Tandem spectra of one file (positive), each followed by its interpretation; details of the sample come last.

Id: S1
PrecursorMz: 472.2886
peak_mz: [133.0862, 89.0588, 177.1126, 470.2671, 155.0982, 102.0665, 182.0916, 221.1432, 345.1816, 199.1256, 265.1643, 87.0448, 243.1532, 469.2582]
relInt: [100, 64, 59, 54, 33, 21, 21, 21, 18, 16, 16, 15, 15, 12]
ann: ["C6H13O3+", "C4H9O2+", "C8H17O4+", null, null, null, null, null, null, null, "C12H25O6+", "C4H7O2+", null, null]
Assignment: Tentative composition C24H42NO8+. A better scan would help confirm this. Elutes at 3.3 min.

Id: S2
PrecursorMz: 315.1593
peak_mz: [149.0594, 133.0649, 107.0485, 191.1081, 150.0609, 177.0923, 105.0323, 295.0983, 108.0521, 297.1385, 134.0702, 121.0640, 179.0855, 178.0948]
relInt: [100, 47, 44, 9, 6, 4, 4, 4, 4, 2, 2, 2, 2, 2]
ann: ["C9H9O2+", "C9H9O+", "C7H7O+", null, null, null, null, null, null, null, null, null, null, null]
Assignment: [M+H]+ of C19H22O4; probably Platyphyllonol, O=C(CCc1ccc(O)cc1)CC(O)CCc1ccc(O)cc1 or a near isomer. Elutes at 3.1 min.
Candidates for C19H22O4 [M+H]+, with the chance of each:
- 0.36 Platyphyllonol, O=C(CCc1ccc(O)cc1)CC(O)CCc1ccc(O)cc1
- 0.64 none of these

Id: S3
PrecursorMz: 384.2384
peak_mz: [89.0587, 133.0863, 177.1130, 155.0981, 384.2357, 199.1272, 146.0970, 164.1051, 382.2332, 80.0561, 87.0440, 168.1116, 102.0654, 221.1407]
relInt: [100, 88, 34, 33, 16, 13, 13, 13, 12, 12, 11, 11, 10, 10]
ann: ["C4H9O2+", "C6H13O3+", null, null, "C20H34NO6+ precursor", null, "C10H12N+", null, null, null, "C4H7O2+", null, null, "C13H19NO2+•"]
Assignment: Tentative composition C20H34NO6+. A better scan would help confirm this. Elutes at 3.1 min.

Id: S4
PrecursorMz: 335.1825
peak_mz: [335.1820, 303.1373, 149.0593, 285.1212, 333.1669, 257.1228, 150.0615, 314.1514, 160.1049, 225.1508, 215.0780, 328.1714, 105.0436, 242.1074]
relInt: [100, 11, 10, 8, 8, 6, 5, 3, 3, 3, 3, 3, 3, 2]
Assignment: Tentative composition C17H28NaO5+. The call may need more than this one scan. Elutes at 3.3 min.

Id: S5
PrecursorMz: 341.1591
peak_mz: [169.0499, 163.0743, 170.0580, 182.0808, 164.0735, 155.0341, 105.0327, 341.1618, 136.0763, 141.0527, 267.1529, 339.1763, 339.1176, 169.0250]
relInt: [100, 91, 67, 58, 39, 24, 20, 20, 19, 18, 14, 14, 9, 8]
ann: ["C8H9O4+", "C10H11O2+", "C8H10O4+•", null, null, "C7H7O4+", "C7H5O+", "C17H25O7+ precursor", null, null, null, null, null, null]
Assignment: Likely formula C17H24O7 ([M+H]+, ion C17H25O7+). A better scan would help confirm this. Elutes at 3.1 min.

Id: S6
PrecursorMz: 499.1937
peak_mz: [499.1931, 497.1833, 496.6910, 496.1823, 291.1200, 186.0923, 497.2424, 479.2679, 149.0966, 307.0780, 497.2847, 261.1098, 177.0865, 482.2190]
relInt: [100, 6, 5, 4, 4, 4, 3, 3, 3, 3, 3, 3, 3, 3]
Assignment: Composition C25H32NaO9+; not identified further. Another ion of the same compound would help confirm this. Elutes at 3.1 min.

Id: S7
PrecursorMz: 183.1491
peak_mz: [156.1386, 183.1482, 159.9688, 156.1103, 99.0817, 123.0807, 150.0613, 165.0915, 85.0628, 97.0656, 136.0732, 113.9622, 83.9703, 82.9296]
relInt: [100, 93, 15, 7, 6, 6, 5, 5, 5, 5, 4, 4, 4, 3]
ann: ["C9H18NO+ (HCN lost)", "C10H19N2O+ precursor", null, null, null, "C8H11O+ (C2H8N2 lost)", null, null, null, "C6H9O+ (C4H10N2 lost)", null, null, null, null]
Assignment: Likely formula C10H18N2O ([M+H]+, ion C10H19N2O+). A better scan would help confirm this. Elutes at 3.1 min.

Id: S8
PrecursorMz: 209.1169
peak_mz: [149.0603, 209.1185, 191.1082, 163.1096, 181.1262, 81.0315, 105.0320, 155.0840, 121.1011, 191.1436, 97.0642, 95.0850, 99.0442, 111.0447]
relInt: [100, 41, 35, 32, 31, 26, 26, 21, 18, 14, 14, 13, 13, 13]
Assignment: Composition C12H17O3+; not identified further. Elutes at 3.0 min.

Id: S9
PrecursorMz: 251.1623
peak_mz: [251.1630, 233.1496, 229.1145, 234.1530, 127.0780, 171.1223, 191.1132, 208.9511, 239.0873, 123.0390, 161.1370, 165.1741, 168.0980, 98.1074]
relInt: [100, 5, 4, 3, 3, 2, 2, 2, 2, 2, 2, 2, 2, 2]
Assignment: Not annotated. Elutes at 3.2 min.

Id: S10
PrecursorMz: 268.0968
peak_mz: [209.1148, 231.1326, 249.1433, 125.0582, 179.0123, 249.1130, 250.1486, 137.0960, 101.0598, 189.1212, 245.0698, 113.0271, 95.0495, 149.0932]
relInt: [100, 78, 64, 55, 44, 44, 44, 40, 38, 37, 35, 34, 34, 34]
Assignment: Tentative composition C16H14NO3+. A better scan would help confirm this. Elutes at 3.0 min.

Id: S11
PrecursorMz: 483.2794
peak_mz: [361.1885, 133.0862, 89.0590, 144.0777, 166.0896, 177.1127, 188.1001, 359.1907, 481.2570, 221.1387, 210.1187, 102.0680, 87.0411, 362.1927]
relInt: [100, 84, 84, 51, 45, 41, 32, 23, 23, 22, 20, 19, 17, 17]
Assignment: Fragments with one fitting formula: 133.0862 C6H13O3+, 89.0590 C4H9O2+. Commonly read as 133.0862 (polyethylene glycol unit), 89.0590 (polyethylene glycol unit), though other structures fit. Elutes at 3.3 min.

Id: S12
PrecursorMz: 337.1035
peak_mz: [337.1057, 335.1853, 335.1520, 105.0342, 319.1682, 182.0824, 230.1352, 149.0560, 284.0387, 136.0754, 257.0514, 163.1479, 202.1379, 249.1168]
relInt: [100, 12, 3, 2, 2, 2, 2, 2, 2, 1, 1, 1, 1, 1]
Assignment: Tentative composition C18H18NaO5+. A better scan would help confirm this. Elutes at 3.2 min.

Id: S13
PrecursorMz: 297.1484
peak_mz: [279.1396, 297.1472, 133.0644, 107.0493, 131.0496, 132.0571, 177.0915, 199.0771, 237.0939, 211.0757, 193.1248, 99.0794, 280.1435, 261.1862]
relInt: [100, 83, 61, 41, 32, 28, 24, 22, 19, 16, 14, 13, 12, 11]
ann: [null, "C19H21O3+ precursor", "C9H9O+", "C7H7O+", "C9H7O+", "C9H8O+•", "C11H13O2+", null, null, "C14H11O2+ (C5H10O lost)", null, "C6H11O+", null, null]
Assignment: Tentative composition C19H21O3+. A better scan would help confirm this. Elutes at 3.2 min.

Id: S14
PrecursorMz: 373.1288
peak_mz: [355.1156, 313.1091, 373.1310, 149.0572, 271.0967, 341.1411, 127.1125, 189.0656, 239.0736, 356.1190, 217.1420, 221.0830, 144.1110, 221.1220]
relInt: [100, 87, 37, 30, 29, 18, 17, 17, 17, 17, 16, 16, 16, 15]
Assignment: Tentative composition C20H21O7+. Elutes at 3.3 min.

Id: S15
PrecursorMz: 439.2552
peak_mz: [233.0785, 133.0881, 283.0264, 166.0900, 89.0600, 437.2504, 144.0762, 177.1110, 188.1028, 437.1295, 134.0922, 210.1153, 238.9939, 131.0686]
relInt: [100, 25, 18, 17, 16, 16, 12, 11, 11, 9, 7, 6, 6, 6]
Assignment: Fragments with one fitting formula: 144.0762 C5H10N3O2+, 89.0600 C4H9O2+. Commonly read as 89.0600 (polyethylene glycol unit), though other structures fit. Elutes at 3.2 min.

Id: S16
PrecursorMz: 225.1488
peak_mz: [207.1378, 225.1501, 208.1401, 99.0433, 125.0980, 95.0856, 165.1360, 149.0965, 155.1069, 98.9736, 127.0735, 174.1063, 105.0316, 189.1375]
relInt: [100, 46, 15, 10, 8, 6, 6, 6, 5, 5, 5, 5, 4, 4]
ann: ["C13H19O2+ (H2O lost)", "C13H21O3+ precursor", null, "C5H7O2+", null, "C7H11+", null, "C10H13O+ (C3H8O2 lost)", "C9H15O2+ (C4H6O lost)", null, null, null, null, null]
Assignment: Likely formula C13H20O3 ([M+H]+, ion C13H21O3+). Elutes at 3.0 min.

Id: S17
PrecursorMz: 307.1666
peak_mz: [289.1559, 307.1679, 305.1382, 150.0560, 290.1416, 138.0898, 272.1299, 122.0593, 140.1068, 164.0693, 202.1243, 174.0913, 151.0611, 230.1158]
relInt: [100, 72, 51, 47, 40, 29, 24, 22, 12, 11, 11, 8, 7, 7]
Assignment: Losses from the precursor: H2O to 289.1559, H2O + NH3 to 272.1299. Fragments with one fitting formula: 140.1068 C8H14NO+. Elutes at 3.2 min.

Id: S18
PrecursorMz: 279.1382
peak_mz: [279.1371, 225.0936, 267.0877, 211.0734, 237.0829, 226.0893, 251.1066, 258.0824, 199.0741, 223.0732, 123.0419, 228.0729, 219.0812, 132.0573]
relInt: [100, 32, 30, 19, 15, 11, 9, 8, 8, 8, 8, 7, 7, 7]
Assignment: Tentative composition C19H19O2+. Elutes at 3.2 min.

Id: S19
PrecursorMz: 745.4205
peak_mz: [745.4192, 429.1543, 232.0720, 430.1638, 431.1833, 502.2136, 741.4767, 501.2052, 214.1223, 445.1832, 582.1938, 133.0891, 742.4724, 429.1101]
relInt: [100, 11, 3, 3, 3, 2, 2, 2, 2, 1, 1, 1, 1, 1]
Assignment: Tentative composition C32H66NaO17+. Another ion of the same compound would help confirm this. Elutes at 3.0 min.

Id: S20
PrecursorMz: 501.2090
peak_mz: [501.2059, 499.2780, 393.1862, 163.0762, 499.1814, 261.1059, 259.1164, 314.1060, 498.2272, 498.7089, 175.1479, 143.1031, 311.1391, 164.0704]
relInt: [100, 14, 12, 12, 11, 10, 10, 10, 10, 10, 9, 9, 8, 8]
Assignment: Tentative composition C25H34NaO9+. A better scan would help confirm this. Elutes at 3.0 min.

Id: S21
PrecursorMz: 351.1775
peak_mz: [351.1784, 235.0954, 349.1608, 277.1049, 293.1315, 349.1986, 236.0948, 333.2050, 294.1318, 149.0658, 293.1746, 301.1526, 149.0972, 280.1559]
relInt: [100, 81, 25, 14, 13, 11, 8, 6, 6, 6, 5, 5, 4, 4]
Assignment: Tentative composition C17H28NaO6+. A better scan would help confirm this. Elutes at 3.3 min.

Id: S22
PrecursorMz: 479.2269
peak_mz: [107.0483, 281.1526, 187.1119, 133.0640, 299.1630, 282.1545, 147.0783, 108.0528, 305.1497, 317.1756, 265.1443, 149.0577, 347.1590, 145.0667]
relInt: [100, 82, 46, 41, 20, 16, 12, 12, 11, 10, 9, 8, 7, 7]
ann: ["C7H7O+", "C19H21O2+", "C13H15O+", "C9H9O+", "C19H23O3+", null, null, null, null, "C19H25O4+", "C15H21O4+", null, null, null]
Assignment: [M+H]+ of C25H34O9; a weak lead is OCC1OC(OC(CCc2ccc(O)cc2)CC(O)CCc2ccc(O)cc2)C(O)C(O)C1O or something close to it. Elutes at 3.0 min.
Candidates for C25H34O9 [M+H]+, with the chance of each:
- 0.32 OCC1OC(OC(CCc2ccc(O)cc2)CC(O)CCc2ccc(O)cc2)C(O)C(O)C1O
- 0.04 OCC1OC(OC(CCc2ccc(O)cc2)C(O)CCCc2ccc(O)cc2)C(O)C(O)C1O
- 0.64 none of these

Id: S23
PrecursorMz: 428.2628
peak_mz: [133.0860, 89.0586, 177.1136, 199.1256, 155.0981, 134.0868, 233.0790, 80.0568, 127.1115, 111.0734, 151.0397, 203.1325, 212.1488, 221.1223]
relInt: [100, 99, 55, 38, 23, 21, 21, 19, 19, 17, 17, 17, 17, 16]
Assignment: Tentative composition C22H38NO7+. A better scan would help confirm this. Elutes at 3.2 min.

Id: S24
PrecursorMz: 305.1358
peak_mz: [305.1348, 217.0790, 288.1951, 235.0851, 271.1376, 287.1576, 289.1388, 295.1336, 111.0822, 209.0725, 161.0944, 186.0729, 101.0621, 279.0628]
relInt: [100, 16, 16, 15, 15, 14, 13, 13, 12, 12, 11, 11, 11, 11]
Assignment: Tentative composition C15H22NaO5+. A better scan would help confirm this. Elutes at 3.3 min.

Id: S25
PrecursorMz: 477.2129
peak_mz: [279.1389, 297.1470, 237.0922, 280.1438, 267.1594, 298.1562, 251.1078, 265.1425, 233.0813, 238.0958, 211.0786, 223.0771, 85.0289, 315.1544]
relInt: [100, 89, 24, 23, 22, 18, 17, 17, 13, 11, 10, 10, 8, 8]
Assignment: Likely formula C25H32O9 ([M+H]+, ion C25H33O9+). Elutes at 3.2 min.

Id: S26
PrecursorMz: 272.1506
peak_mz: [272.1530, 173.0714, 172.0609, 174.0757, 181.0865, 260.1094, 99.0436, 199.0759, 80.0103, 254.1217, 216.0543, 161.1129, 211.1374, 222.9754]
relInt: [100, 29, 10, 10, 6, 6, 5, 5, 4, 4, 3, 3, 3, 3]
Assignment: Losses from the precursor: C3H9NO2 to 181.0865. Elutes at 3.0 min.

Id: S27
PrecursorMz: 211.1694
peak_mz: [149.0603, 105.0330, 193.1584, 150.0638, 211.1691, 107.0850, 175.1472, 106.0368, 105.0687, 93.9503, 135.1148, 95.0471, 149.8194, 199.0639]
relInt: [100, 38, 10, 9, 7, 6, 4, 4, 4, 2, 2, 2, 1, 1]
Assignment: Tentative composition C13H23O2+. The call may need more than this one scan. Much of the strong signal is not assigned to this ion. Elutes at 3.2 min.

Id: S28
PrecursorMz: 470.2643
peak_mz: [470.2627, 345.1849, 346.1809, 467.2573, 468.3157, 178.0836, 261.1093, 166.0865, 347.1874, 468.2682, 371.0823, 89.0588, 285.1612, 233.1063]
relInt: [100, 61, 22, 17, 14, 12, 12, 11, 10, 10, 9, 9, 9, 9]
ann: ["C26H36N3O5+ precursor", "C24H25O2+", "C23H24NO2+", null, null, null, null, "C9H12NO2+", null, null, null, null, null, "C16H13N2+"]
Assignment: Tentative composition C26H36N3O5+. A better scan would help confirm this. Elutes at 3.3 min.

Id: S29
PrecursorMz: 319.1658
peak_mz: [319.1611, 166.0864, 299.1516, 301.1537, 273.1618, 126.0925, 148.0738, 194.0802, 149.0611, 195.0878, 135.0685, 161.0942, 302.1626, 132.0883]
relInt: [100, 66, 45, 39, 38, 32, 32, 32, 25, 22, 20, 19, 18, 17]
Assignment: Losses from the precursor: H2O to 301.1537. Fragments with one fitting formula: 166.0864 C9H12NO2+. Elutes at 3.2 min.

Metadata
Organism: Homo sapiens
Acquired on: maXis
Material: feces
Title: Danone fermentation study
Keywords: fecal, fermentation, fermented foods
